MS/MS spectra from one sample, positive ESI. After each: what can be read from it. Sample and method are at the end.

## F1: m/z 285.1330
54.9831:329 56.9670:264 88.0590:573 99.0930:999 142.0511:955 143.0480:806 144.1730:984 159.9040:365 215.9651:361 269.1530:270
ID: Formula: undetermined. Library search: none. Observed at 140 s.

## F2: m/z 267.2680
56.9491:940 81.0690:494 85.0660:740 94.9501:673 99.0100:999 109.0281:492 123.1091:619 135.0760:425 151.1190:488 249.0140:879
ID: Formula: undetermined. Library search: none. Observed at 142 s.

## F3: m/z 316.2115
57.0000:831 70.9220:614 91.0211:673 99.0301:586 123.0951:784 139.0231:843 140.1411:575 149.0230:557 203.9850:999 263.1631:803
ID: Formula: undetermined. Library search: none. Observed at 142 s.

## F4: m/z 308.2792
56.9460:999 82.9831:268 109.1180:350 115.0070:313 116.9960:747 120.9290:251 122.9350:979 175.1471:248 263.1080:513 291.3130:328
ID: Formula: undetermined. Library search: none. Observed at 140 s.

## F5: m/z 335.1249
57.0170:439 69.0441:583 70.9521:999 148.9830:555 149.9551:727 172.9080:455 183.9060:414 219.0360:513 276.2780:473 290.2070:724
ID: Formula: undetermined. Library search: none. Observed at 139 s.

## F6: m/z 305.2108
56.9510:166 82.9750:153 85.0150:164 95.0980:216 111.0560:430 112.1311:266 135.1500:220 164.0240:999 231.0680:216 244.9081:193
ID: Best ion formula, uncertain: C19H29O3+. This scan alone may not settle the call. Much of the strong signal is not assigned to this ion. Observed at 143 s.

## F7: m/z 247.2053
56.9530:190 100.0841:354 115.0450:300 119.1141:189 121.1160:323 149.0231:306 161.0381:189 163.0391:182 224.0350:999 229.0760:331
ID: Formula: undetermined. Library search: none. Observed at 143 s.

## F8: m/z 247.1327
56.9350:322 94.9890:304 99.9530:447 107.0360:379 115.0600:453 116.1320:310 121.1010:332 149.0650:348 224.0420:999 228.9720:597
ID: Best ion formula, uncertain: C15H19O3+. Much of the strong signal is not assigned to this ion. Observed at 141 s.

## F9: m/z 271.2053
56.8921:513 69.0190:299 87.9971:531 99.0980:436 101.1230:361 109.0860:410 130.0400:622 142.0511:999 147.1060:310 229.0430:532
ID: Formula: undetermined. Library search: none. Observed at 140 s.

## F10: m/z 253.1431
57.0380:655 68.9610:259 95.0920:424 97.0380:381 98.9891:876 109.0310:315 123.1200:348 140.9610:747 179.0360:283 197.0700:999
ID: Formula: undetermined. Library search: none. Observed at 140 s.

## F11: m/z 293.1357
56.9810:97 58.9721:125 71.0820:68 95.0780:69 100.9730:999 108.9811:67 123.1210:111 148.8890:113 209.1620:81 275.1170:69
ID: Best ion formula, uncertain: C14H22NaO5+. Another ion of the same compound would help confirm this. Much of the strong signal is not assigned to this ion. Observed at 141 s.

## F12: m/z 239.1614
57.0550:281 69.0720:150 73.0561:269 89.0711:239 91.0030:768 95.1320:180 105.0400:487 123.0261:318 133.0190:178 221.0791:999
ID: Formula: undetermined. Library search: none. Observed at 139 s.

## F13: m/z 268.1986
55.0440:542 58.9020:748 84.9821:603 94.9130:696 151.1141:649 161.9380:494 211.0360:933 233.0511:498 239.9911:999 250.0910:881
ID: Formula: undetermined. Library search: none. Observed at 143 s.

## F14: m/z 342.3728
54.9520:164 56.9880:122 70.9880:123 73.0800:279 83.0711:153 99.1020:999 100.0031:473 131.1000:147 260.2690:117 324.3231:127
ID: Formula: undetermined. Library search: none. Observed at 142 s.

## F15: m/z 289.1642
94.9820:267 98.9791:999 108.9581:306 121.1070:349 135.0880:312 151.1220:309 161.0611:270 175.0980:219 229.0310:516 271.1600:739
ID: Formula: undetermined. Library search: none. Observed at 141 s.

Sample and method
Source: Homo sapiens
MS platform: Orbitrap Eclipse
Sample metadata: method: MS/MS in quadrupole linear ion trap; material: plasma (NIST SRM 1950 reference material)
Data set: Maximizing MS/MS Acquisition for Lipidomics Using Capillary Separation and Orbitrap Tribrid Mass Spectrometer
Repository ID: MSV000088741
